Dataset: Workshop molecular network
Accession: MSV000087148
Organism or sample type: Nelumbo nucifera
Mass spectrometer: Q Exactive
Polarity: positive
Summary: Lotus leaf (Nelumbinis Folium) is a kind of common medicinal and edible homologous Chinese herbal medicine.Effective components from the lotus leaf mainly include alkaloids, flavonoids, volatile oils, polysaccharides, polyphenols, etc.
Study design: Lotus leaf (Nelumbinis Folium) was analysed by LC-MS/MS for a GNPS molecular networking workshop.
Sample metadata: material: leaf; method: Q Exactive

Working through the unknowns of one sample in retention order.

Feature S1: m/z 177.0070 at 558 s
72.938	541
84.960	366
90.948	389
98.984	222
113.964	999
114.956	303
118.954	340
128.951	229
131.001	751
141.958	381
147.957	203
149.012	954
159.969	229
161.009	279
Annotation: Reads as inorganic or metal-containing ion. Estimated probability 0.80.

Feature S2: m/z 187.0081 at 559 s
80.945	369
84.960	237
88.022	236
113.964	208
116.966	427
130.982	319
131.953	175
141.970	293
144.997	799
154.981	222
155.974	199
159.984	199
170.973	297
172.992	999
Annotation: Reads as inorganic or metal-containing ion. Estimated probability 0.80.

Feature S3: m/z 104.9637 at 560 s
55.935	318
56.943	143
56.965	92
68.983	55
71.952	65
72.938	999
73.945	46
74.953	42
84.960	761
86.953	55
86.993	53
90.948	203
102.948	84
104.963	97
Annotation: Reads as inorganic or metal-containing ion. Estimated probability 0.80.

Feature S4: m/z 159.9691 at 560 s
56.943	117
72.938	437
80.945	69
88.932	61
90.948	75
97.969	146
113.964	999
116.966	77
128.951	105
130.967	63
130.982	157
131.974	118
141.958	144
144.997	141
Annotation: Reads as inorganic or metal-containing ion. Estimated probability 0.80.

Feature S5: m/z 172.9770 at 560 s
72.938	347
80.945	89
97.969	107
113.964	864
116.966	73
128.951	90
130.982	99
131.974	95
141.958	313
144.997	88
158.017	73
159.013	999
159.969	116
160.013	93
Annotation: Reads as inorganic or metal-containing ion. Estimated probability 0.80.

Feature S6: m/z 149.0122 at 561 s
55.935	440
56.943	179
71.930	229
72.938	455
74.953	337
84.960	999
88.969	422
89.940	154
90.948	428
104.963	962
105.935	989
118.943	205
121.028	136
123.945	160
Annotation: Reads as inorganic or metal-containing ion. Estimated probability 0.80.

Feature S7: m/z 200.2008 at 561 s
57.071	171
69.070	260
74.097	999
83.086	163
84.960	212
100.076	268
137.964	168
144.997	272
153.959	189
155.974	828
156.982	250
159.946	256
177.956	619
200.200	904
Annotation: The ion is C12H26NO+.

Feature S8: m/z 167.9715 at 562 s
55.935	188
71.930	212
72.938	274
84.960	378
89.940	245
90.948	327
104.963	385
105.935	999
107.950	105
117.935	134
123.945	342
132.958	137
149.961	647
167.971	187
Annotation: Reads as inorganic or metal-containing ion. Estimated probability 0.80.

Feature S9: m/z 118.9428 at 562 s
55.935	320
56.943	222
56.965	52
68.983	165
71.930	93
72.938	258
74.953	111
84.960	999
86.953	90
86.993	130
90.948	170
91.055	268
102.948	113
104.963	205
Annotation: Reads as inorganic or metal-containing ion. Estimated probability 0.80.

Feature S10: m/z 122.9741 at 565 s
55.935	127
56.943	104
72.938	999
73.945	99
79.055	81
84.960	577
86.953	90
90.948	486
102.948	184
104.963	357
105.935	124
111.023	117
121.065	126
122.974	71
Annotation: Reads as inorganic or metal-containing ion. Estimated probability 0.80.

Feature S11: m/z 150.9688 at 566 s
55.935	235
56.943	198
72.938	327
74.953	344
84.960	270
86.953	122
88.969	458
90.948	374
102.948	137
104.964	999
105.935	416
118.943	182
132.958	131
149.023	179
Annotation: Reads as inorganic or metal-containing ion. Estimated probability 0.80.

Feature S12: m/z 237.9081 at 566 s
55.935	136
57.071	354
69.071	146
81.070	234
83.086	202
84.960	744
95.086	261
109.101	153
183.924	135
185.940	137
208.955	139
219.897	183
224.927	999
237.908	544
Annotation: Precursor loses H2O to 219.897. No formula scored well. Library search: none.

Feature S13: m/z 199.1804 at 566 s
57.071	153	C4H9+
69.070	236	C5H9+
74.097	999	C4H12N+
83.086	135	C6H11+
84.960	169
100.076	291	C5H10NO+ (C6H13N lost)
111.117	133	C8H15+ (C3H8N2O lost)
144.997	202
153.959	153
155.974	598
156.982	194
159.945	167
177.956	499
199.181	275	C11H23N2O+ (precursor)
Annotation: Best ion formula, uncertain: C11H23N2O+. Estimated probability 0.60.

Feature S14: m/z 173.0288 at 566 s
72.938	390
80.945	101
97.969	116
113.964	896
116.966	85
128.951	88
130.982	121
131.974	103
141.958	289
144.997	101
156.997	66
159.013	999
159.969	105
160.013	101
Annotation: Reads as inorganic or metal-containing ion. Estimated probability 0.80.

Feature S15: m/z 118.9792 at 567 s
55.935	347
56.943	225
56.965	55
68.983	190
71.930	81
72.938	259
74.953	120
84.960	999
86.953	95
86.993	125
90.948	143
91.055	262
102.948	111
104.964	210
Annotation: Reads as inorganic or metal-containing ion. Estimated probability 0.80.

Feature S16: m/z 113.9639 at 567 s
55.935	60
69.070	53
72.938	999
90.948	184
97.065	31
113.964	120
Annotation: Probably not a sample metabolite as such: iron adduct ion, FeC2H4NO+. Estimated probability 0.97.

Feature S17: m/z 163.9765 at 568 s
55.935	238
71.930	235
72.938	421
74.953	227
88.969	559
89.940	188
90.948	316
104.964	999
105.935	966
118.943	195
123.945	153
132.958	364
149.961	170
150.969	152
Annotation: Reads as inorganic or metal-containing ion. Estimated probability 0.80.

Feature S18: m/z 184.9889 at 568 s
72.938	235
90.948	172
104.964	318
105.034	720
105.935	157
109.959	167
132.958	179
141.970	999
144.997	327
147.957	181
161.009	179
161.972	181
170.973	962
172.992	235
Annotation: Reads as inorganic or metal-containing ion. Estimated probability 0.80.

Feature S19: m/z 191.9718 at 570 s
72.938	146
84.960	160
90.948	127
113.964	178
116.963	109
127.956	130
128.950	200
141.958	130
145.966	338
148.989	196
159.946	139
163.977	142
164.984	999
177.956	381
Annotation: Reads as inorganic or metal-containing ion. Estimated probability 0.80.

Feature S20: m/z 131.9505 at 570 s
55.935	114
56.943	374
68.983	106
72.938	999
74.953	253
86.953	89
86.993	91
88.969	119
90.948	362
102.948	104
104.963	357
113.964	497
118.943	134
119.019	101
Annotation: Reads as inorganic or metal-containing ion. Estimated probability 0.80.

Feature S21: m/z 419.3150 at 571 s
57.071	521	C4H9+
71.086	999	C5H11+
84.960	74
85.102	574	C6H13+
149.023	841	C8H5O3+
157.844	63
203.884	68
230.905	132
242.929	83
258.901	72
271.909	89
334.823	64
344.811	65
359.957	67
Annotation: Best ion formula, uncertain: C26H43O4+. This spectrum alone may not be enough to confirm it. Estimated probability 0.68.

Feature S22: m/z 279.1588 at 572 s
57.071	195	C4H9+
84.960	111
149.023	999	C8H5O3+
150.026	102
208.882	125
220.905	47
226.893	155
236.877	70
237.908	53
238.950	44
248.899	116
251.884	61
254.888	50
266.909	37
Annotation: Ion C16H23O4+, likely [M+H]+ of C16H22O4; structure open. Class: Benzene and substituted derivatives. Estimated probability 0.75.
Candidates for C16H22O4 [M+H]+, with the chance of each: Octyl hydrogen phthalate, CCCCCCCCOC(=O)c1ccccc1C(=O)O 0.11; Diisobutyl phthalate, CC(C)COC(=O)c1ccccc1C(=O)OCC(C)C 0.09; Dibutyl phthalate, CCCCOC(=O)c1ccccc1C(=O)OCCCC 0.05; something else 0.75

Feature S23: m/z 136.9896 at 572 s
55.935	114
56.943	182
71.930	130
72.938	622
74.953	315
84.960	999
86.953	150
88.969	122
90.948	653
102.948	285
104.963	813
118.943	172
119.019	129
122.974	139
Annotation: Reads as inorganic or metal-containing ion. Estimated probability 0.80.

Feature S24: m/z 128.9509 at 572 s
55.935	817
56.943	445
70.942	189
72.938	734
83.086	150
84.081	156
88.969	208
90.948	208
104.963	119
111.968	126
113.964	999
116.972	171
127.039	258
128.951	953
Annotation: Reads as inorganic or metal-containing ion. Estimated probability 0.80.

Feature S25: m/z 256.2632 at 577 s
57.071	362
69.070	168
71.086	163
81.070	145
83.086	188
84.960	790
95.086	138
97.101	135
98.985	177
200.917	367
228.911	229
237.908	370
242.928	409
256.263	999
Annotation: Best ion formula, uncertain: C16H34NO+. Much of the strong signal is not assigned to this ion.

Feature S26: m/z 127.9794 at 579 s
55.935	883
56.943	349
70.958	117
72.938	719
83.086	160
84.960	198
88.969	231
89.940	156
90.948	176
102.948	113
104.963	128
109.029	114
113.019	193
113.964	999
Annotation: Probably not a sample metabolite as such: iron adduct ion, FeC3H6NO+. Estimated probability 0.97.

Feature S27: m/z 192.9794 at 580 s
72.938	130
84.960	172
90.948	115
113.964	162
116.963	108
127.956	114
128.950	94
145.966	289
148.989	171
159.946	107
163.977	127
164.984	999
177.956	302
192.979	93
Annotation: Reads as inorganic or metal-containing ion. Estimated probability 0.80.

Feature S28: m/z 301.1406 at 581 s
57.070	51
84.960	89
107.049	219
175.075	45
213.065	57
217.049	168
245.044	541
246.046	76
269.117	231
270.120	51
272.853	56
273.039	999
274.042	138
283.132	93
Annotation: The ion is C16H22NaO4+. This ion alone may not settle the call.

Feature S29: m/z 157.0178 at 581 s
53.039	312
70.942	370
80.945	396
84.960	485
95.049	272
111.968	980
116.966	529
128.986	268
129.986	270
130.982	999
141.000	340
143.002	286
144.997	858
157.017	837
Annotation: Reads as inorganic or metal-containing ion. Estimated probability 0.80.
